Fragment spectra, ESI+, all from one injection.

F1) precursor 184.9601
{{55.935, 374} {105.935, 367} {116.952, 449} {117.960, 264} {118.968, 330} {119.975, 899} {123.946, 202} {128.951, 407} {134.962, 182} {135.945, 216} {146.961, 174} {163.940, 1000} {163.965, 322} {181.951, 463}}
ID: Likely inorganic or metal-containing ion. Eluted at 767 s.

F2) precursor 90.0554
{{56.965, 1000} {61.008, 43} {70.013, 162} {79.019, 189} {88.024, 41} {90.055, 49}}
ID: Tentative composition C3H8NO2+. Some main peaks are unassigned, so the spectrum may be mixed. Eluted at 770 s.

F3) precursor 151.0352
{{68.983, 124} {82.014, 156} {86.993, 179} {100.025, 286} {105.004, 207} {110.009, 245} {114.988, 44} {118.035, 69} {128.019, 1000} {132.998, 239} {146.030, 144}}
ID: Probably not a sample metabolite as such: magnesium adduct ion, MgC5H7N2O2+. Eluted at 770 s.

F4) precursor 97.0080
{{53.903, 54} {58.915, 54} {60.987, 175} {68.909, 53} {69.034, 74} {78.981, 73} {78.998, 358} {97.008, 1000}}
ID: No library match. No formula scored well. Neutral losses: H2O to 78.998, 2 H2O to 60.987. Eluted at 767 s.

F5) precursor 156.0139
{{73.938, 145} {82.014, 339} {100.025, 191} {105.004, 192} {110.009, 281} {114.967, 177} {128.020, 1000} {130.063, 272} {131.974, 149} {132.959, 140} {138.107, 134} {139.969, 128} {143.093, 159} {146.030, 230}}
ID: Probably not a sample metabolite as such: magnesium adduct ion, MgC4H6NO4+. Eluted at 768 s.

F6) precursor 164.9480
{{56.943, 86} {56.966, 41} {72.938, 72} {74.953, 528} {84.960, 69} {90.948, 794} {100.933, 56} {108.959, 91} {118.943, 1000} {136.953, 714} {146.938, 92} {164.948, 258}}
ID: Likely inorganic or metal-containing ion. Eluted at 766 s.

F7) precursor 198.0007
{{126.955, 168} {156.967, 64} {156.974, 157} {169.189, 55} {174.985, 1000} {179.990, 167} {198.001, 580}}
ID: Likely inorganic or metal-containing ion. Eluted at 765 s.

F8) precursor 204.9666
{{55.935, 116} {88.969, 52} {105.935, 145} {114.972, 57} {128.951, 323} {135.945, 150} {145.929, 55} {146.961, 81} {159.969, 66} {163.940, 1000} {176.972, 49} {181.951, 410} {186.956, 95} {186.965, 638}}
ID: Likely inorganic or metal-containing ion. Eluted at 770 s.

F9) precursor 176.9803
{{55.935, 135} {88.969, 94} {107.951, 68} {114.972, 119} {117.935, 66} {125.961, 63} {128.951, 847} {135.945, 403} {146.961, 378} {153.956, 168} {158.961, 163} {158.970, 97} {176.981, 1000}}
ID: Likely inorganic or metal-containing ion. Eluted at 768 s.

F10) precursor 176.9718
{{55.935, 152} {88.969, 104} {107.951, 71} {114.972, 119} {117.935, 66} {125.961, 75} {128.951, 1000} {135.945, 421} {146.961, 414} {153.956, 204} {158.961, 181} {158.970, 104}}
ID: Likely inorganic or metal-containing ion. Eluted at 753 s.

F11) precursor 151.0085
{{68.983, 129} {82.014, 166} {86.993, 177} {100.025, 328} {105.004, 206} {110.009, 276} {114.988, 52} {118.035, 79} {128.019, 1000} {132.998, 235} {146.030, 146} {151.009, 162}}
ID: Probably not a sample metabolite as such: magnesium adduct ion, MgC3H6NO3Na+. Eluted at 772 s.

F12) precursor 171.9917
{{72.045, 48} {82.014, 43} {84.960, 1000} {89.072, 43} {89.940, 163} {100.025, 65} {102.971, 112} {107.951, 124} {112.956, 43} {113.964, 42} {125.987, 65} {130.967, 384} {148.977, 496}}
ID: Likely inorganic or metal-containing ion. Eluted at 769 s.

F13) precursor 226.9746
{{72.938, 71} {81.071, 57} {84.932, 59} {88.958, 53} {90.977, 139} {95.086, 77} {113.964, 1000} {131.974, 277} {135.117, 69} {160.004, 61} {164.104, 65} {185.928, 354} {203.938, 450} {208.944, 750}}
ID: Likely inorganic or metal-containing ion. Eluted at 768 s.

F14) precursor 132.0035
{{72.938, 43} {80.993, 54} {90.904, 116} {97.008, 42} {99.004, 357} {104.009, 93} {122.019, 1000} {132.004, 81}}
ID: Probably not a sample metabolite as such: magnesium adduct ion, MgC4H5O2Na+. Eluted at 769 s.

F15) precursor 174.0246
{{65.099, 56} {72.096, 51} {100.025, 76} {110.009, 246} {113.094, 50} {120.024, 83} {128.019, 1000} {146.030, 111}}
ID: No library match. No formula scored well. Neutral losses: CO to 146.030, CH2O2 to 128.019, CH2O2 + H2O to 110.009. Eluted at 754 s.

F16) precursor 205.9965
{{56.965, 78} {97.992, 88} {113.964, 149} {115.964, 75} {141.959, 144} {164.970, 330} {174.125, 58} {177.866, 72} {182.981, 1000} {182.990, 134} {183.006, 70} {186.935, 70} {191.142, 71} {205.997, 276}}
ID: Likely inorganic or metal-containing ion. Eluted at 764 s.

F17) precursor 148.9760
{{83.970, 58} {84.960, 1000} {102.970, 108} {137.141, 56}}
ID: Likely inorganic or metal-containing ion. Eluted at 755 s.

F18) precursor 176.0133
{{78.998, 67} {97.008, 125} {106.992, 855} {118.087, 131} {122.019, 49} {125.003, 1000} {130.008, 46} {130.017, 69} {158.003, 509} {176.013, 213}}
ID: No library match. No formula scored well. Neutral losses: H2O to 158.003. Eluted at 770 s.

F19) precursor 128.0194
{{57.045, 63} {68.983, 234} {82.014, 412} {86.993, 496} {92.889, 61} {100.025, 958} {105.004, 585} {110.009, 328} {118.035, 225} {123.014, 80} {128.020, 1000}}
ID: Probably not a sample metabolite as such: magnesium adduct ion, MgC3H6NO3+. Eluted at 760 s.

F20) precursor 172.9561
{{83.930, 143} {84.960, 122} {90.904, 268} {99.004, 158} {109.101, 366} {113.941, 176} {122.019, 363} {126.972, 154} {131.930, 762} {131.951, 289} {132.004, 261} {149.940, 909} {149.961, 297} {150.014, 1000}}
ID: Likely inorganic or metal-containing ion. Eluted at 758 s.

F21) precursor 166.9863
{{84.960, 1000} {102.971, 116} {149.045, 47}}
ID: Likely inorganic or metal-containing ion. Eluted at 755 s.

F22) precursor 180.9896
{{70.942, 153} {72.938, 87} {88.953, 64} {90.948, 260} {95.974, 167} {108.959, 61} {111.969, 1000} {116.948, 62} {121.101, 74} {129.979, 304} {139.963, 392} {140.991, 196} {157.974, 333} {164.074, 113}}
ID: Likely inorganic or metal-containing ion. Eluted at 759 s.

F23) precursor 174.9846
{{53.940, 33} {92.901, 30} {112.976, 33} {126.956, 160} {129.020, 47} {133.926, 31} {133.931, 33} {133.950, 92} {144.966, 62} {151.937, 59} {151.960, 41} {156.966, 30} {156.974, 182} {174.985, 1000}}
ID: Likely inorganic or metal-containing ion. Eluted at 751 s.

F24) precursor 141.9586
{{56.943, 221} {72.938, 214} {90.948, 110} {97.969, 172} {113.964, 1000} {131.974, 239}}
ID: Likely inorganic or metal-containing ion. Eluted at 772 s.

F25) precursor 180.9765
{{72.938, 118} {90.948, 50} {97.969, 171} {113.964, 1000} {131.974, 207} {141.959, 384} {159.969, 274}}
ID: Likely inorganic or metal-containing ion. Eluted at 757 s.

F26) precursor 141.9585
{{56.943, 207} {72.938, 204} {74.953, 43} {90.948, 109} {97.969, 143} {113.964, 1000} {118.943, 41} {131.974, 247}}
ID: Likely inorganic or metal-containing ion. Eluted at 751 s.

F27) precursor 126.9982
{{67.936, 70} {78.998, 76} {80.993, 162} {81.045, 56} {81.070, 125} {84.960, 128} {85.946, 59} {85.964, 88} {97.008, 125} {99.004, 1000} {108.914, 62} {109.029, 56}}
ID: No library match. No formula scored well. Neutral losses: CO to 99.004, CH2O2 to 80.993. Eluted at 755 s.

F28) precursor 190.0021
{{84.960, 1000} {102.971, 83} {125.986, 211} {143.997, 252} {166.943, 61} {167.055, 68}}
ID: Likely inorganic or metal-containing ion. Eluted at 763 s.

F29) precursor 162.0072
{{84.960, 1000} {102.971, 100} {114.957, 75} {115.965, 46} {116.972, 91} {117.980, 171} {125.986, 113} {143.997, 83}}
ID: Likely inorganic or metal-containing ion. Eluted at 769 s.

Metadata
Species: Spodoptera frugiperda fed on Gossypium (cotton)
Instrument: Q Exactive
Preparation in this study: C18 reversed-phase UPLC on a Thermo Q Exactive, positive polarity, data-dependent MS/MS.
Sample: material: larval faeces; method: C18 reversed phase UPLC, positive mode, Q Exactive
Project: Massive Cotton pos gutcontent faeces
